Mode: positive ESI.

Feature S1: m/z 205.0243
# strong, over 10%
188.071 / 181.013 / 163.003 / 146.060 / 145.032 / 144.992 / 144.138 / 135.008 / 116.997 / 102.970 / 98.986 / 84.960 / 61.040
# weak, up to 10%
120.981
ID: Likely calcium adduct ion: CaC3H9N4O4+. RT 117 s.

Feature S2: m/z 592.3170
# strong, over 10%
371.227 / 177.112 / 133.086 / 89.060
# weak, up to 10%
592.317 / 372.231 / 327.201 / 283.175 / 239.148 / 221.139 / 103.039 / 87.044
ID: Tentative composition C24H50NO15+. RT 140 s.

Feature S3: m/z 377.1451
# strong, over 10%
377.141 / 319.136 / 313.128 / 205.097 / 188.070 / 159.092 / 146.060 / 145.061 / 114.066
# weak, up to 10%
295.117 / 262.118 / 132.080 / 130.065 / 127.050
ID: Neutral losses: CH2O2 + H2O to 313.128. [M+H]+ of C17H20N4O6; probably NC(CC(=O)O)C(=O)NCC(=O)NC(Cc1c[nH]c2ccccc12)C(=O)O or a near isomer. RT 122 s.
Possible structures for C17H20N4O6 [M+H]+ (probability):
- NC(CC(=O)O)C(=O)NCC(=O)NC(Cc1c[nH]c2ccccc12)C(=O)O (0.75)
- other (0.25)

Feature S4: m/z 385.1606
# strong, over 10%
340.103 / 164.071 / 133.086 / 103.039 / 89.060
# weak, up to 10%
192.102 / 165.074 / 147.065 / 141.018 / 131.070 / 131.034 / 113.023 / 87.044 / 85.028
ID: Neutral losses: C2H7N to 340.103. Tentative composition C17H25N2O8+. RT 139 s.

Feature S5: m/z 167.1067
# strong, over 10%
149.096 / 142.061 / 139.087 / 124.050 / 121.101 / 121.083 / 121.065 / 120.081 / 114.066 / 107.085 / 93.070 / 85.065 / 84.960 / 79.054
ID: Neutral losses: H2O to 149.096, CH2O2 to 121.101, C2H6O to 121.065, C2H4O2 to 107.085. Fragments with one fitting formula: 149.096 C10H13O+, 124.050 C5H6N3O+, 121.101 C9H13+, 120.081 C8H10N+, 114.066 C4H8N3O+, 107.085 C8H11+, 93.070 C7H9+, 79.054 C6H7+. No formula scored well. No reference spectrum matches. RT 124 s.

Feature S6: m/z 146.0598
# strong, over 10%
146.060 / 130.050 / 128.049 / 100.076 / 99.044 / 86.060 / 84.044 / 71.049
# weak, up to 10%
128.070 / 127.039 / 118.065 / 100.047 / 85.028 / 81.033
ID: Neutral losses: H2O to 128.049. Ion formula C9H8NO+; adduct and structure open. RT 134 s.

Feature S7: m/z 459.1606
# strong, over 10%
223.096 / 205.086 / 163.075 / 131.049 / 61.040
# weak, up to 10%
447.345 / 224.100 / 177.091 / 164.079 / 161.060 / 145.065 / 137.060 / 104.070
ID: Fragments with one fitting formula: 104.070 C4H10NO2+. Tentative formulas, best first: C19H27N2O11+ (score 0.70, explains 93%). Top candidate: [M+H]+ of C19H26N2O11. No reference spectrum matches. RT 137 s.

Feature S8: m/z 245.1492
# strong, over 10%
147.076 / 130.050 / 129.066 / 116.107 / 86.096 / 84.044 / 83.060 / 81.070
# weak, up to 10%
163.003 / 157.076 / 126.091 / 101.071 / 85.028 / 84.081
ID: Neutral losses: C5H7NO3 to 116.107. Tentatively isocaproylglutamine, CC(C)CCC(=O)NC(CCC(N)=O)C(=O)O (C11H20N2O4, [M+H]+). Class: Carboxylic acids and derivatives. RT 126 s.
Possible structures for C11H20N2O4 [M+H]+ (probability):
- isocaproylglutamine, CC(C)CCC(=O)NC(CCC(N)=O)C(=O)O (0.61)
- hexanoylglutamine, CCCCCC(=O)NC(CCC(N)=O)C(=O)O (0.17)
- other (0.22)

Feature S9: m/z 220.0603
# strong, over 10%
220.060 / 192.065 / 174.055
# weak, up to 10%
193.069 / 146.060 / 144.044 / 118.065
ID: Neutral losses: CO to 192.065, CH2O2 to 174.055. Tentatively 4-hydroxy-8-methoxyquinoline-2-carboxylic acid, COc1cccc2c(O)cc(C(=O)O)nc12 (C11H9NO4, [M+H]+). Class: Quinolines and derivatives. RT 139 s.
Possible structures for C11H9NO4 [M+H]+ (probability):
- 4-hydroxy-8-methoxyquinoline-2-carboxylic acid, COc1cccc2c(O)cc(C(=O)O)nc12 (0.56)
- other (0.44)

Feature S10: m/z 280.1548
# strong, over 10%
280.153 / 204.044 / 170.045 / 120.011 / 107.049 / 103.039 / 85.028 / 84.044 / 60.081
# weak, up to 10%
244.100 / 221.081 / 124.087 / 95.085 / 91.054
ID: Tentative composition C15H22NO4+. Class: Fatty Acyls. RT 133 s.

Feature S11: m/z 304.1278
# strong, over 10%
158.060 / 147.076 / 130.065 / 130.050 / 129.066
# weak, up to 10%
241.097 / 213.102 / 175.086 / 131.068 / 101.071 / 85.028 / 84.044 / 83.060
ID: [M+H]+ of C15H17N3O4, probably indol-3-ylacetylglutamine, NC(=O)CCC(NC(=O)Cc1c[nH]c2ccccc12)C(=O)O. Class: Carboxylic acids and derivatives. RT 133 s.
Possible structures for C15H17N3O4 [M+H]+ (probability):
- indol-3-ylacetylglutamine, NC(=O)CCC(NC(=O)Cc1c[nH]c2ccccc12)C(=O)O (0.72)
- other (0.28)

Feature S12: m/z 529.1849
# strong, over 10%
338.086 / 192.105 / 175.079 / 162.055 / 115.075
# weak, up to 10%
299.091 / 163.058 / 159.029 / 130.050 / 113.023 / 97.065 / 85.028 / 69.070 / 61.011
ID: Fragments with one fitting formula: 130.050 C5H8NO3+, 115.075 C6H11O2+, 113.023 C5H5O3+, 97.065 C6H9O+, 85.028 C4H5O2+, 69.070 C5H9+. Tentative formulas, best first: C23H33N2O10S+ (score 0.46, explains 100%). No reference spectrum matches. RT 118 s.

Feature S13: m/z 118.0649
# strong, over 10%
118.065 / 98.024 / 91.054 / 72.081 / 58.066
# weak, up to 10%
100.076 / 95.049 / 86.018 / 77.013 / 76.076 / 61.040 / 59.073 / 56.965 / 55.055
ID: Neutral losses: HCN to 91.054. Tentative composition C8H8N+. RT 142 s.

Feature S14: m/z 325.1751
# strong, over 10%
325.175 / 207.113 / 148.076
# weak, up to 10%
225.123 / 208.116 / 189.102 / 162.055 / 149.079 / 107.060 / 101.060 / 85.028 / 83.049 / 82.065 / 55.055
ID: Fragments with one fitting formula: 107.060 C6H7N2+, 101.060 C5H9O2+, 83.049 C5H7O+, 55.055 C4H7+. Tentative formulas, best first: C16H25N2O5+ (score 0.86, explains 88%). Top candidate: [M+H]+ of C16H24N2O5. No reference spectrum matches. RT 121 s.

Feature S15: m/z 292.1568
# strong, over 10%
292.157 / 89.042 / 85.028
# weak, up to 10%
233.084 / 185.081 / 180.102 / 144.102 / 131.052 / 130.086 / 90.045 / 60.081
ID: Tentative composition C13H26NO4S+. A better scan would help confirm this. RT 138 s.

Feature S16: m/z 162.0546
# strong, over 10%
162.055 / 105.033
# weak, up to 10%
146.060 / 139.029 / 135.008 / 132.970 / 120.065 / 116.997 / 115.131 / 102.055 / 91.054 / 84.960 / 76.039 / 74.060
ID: Neutral losses: C2H7N to 116.997. Tentative composition C9H8NO2+. RT 118 s.

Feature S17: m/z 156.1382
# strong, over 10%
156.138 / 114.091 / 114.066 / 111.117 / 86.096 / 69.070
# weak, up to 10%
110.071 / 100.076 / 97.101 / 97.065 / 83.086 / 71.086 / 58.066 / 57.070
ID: Neutral losses: C3H6 to 114.091, CH3NO to 111.117, C4H8 to 100.076. Ion formula C9H18NO+; adduct and structure open. RT 141 s.

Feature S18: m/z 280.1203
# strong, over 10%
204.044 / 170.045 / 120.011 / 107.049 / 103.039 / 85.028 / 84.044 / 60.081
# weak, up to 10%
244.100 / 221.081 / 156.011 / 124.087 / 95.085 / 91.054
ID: Likely formula C11H21NO5S ([M+H]+, ion C11H22NO5S+). Class: Carboxylic acids and derivatives. RT 133 s.
Possible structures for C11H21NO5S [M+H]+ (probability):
- CCCCCC(O)C(SCC(N)C(=O)O)C(=O)O (in silico) (0.15)
- other (0.85)

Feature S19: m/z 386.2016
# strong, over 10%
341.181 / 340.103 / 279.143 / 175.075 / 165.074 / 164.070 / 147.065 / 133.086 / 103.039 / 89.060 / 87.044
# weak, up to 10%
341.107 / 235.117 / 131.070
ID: Neutral losses: CH3NO to 341.181. Tentative composition C15H32NO10+. RT 137 s.

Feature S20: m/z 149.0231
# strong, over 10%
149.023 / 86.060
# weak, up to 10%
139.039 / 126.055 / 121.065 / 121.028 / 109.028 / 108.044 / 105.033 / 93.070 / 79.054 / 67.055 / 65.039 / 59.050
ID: Neutral losses: CO to 121.028, CO2 to 105.033. Tentative composition C8H5O3+. RT 116 s.

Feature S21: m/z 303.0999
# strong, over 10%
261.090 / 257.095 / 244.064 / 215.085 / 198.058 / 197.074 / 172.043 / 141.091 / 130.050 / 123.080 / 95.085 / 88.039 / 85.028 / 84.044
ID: Neutral losses: C2H2O to 261.090, CH2O2 to 257.095. Likely formula C12H18N2O5S ([M+H]+, ion C12H19N2O5S+). Class: Carboxylic acids and derivatives. RT 125 s.

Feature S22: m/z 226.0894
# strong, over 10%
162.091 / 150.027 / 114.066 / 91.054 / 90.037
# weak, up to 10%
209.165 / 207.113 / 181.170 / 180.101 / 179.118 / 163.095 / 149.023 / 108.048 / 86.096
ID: Tentative composition C11H16NO2S+. RT 121 s.

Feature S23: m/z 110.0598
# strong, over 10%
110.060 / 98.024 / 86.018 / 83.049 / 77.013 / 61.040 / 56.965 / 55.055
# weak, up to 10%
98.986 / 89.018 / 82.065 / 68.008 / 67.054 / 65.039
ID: Neutral losses: HCN to 83.049, CO to 82.065, CH3NO to 65.039. Tentative composition C6H8NO+. Much of the strong signal is not assigned to this ion. RT 144 s.

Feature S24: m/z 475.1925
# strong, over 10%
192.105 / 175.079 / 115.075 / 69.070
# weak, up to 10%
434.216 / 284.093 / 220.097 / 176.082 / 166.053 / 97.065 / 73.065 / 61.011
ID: Fragments with one fitting formula: 115.075 C6H11O2+, 69.070 C5H9+. No formula scored well. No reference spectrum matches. RT 117 s.

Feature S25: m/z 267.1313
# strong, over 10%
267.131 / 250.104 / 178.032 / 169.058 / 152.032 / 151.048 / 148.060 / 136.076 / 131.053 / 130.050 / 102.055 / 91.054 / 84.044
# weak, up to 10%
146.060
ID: Neutral losses: NH3 to 250.104. [M+Na]+ of C11H20N2O4; a weak lead is isocaproylglutamine, CC(C)CCC(=O)NC(CCC(N)=O)C(=O)O or something close to it. Class: Carboxylic acids and derivatives. RT 135 s.
Possible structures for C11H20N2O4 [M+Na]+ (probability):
- hexanoylglutamine, CCCCCC(=O)NC(CCC(N)=O)C(=O)O (0.11)
- isocaproylglutamine, CC(C)CCC(=O)NC(CCC(N)=O)C(=O)O (0.05)
- other (0.84)

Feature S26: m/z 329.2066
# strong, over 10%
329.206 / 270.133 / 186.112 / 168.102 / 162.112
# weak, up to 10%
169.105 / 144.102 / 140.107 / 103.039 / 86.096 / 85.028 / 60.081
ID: Neutral losses: C3H9N to 270.133. Likely formula C16H28N2O5 ([M+H]+, ion C16H29N2O5+). RT 124 s.
Possible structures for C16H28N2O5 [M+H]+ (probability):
- C[N+](C)(C)CC(CC(=O)[O-])OC(=O)CCC(=O)N1CCCCC1 (in silico) (0.18)
- other (0.82)

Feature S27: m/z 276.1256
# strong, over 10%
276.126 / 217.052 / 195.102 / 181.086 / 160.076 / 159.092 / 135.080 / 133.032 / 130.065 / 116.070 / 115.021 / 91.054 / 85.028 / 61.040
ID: Neutral losses: C3H9N to 217.052. Tentative composition C12H22NO4S+. A better scan would help confirm this. RT 143 s.

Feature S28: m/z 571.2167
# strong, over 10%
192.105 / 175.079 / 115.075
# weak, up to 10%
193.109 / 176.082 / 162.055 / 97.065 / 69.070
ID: Fragments with one fitting formula: 115.075 C6H11O2+, 69.070 C5H9+. No formula scored well. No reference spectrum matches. RT 117 s.

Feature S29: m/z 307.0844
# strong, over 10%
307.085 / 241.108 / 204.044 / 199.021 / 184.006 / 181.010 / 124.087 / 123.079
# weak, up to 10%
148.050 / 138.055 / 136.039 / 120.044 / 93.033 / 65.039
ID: [M+H]+ of C13H14N4O3S, probably Cc1cc(C)nc(NS(=O)(=O)c2ccc(NC=O)cc2)n1. Class: Benzene and substituted derivatives. RT 142 s.
Possible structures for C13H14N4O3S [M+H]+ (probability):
- Cc1cc(C)nc(NS(=O)(=O)c2ccc(NC=O)cc2)n1 (0.70)
- other (0.30)

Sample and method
Species: Homo sapiens
Instrument: Q Exactive
This injection: method: C18 RP-UHPLC, positive mode, Q Exactive; clinical group: no diabetes, overweight; material: urine
Data set: IIN - Seed Urine Data
